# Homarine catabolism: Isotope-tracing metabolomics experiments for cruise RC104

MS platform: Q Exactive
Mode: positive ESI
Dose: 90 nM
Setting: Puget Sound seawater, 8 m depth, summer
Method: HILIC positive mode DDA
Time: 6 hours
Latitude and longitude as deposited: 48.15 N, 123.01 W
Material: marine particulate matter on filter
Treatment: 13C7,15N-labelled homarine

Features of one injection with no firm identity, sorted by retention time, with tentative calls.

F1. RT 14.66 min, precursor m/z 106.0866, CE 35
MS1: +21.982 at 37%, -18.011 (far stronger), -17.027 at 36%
- 63.9862|11
- 64.9280|16
- 65.9453|10
- 70.0658|70 [C4H8N+ loss of 2 H2O]
- 88.0764|86 [C4H10NO+ loss of H2O]
- 99.0240|12
- 106.0868|100 [C4H12NO2+ (precursor)]
Assignment: Likely Diethanolamine, OCCNCCO or a close isomer (C4H11NO2, [M+H]+). Class: Organonitrogen compounds. (p = 0.82).
Possible structures for C4H11NO2 [M+H]+ (probability): Diethanolamine, OCCNCCO (0.43) | none of these (0.57)

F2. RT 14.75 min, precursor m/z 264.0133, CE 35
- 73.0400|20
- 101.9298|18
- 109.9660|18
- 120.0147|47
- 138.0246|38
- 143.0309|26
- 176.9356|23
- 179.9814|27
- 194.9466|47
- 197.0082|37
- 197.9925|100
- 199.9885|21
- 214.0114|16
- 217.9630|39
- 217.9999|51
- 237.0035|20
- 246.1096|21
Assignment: Losses from the precursor: HCN to 237.0035. Small ions: 73.0400 C2H5N2O+.

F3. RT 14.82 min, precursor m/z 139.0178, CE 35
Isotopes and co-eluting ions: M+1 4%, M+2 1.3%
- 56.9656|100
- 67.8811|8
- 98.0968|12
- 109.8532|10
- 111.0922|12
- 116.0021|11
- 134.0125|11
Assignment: Probably not a sample metabolite as such: calcium adduct ion, CaC4H7N2O+. (p = 0.59)

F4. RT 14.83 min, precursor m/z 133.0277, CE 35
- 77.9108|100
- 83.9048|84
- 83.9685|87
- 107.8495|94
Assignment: Likely inorganic or metal-containing ion. (p = 0.65)

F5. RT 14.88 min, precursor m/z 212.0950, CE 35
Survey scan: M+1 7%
- 58.0659|1 [C3H8N+]
- 59.0499|1 [C3H7O+]
- 70.0659|1 [C4H8N+]
- 72.0815|5 [C4H10N+]
- 88.0762|1 [C4H10NO+]
- 90.0919|10 [C4H12NO+]
- 123.0112|8 [C3H7O3S+ loss of C4H11NO]
- 141.0006|1
- 141.0217|1 [C3H9O4S+ loss of C4H9N]
- 168.0689|3 [C5H14NO3S+ loss of C2H4O]
- 212.0950|100 [C7H18NO4S+ (precursor)]
Assignment: Ion formula C7H18NO4S+; adduct and structure open. Class: Organic sulfonic acids and derivatives. (p = 1.00).
Possible structures for C7H17NO4S [M+H]+ (probability): C[N+](C)(CCO)CCCS(=O)(=O)[O-] (0.30) | none of these (0.70)

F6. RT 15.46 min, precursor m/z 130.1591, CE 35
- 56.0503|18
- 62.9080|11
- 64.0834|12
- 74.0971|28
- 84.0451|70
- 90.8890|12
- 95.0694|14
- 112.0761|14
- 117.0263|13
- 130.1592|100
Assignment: Tentative composition C8H20N+. The spectrum may be mixed.

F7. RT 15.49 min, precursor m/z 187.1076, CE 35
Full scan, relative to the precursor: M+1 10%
- 64.9212|2
- 74.9366|1
- 88.0219|6
- 97.9521|1
- 128.9536|10
- 136.0630|3
- 137.9166|2
- 139.0867|2 [C7H11N2O+ loss of CH4O2]
- 151.0866|8 [C8H11N2O+ loss of 2 H2O]
- 170.1168|2
- 172.0842|29
- 187.1077|100 [C8H15N2O3+ (precursor)]
Assignment: Tentative composition C8H15N2O3+. (p = 0.83).
Possible structures for C8H14N2O3 [M+H]+ (probability): COC1=C(N)CC(O)(CO)CC1=N (0.30) | CN=C1CC(O)(CO)CC(N)=C1O (in silico) (0.05) | none of these (0.65)

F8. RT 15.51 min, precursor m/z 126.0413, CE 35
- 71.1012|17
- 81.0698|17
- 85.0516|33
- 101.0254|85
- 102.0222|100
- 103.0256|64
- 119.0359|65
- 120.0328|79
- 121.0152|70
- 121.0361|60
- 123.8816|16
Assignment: No annotation.

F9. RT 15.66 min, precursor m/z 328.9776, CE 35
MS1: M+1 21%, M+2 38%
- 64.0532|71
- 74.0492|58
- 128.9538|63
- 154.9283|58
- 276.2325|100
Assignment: Likely inorganic or metal-containing ion. This scan alone may not settle the call. (p = 0.78)

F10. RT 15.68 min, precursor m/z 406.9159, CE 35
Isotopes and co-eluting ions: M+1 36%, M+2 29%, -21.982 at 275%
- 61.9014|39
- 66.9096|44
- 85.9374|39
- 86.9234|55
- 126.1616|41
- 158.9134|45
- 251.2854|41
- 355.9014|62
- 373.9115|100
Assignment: Likely inorganic or metal-containing ion. (p = 0.65)

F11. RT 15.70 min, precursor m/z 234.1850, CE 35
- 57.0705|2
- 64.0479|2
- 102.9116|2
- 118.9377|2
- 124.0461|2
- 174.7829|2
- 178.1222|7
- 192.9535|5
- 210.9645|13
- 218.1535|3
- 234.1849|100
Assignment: Tentative composition C15H24NO+. The spectrum may be mixed.

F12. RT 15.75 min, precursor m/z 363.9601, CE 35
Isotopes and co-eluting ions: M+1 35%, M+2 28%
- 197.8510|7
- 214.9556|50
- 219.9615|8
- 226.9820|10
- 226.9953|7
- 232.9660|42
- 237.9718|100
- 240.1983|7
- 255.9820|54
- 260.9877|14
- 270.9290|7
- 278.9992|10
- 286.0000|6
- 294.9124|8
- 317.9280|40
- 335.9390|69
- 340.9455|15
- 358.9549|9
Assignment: Likely inorganic or metal-containing ion. (p = 0.80)

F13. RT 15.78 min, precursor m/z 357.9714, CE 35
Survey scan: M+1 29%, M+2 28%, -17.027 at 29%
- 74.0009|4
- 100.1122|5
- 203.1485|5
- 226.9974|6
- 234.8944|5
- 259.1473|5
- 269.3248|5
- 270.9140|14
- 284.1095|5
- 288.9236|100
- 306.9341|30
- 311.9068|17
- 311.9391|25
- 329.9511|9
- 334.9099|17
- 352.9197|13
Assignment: Likely inorganic or metal-containing ion. (p = 0.80)

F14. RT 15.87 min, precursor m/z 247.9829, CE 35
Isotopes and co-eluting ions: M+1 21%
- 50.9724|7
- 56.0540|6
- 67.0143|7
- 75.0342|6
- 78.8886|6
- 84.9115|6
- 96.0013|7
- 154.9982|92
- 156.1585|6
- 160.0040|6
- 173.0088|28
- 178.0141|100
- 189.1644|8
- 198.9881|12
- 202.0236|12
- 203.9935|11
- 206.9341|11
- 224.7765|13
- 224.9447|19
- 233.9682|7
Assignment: Losses from the precursor: CO2 to 203.9935. Small ions: 173.0088 C6H5O6+.

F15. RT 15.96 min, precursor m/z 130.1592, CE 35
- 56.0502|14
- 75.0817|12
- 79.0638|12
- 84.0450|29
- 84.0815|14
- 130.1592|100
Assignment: Tentative composition C8H20N+. This spectrum alone may not be enough to confirm it. The spectrum may be mixed.
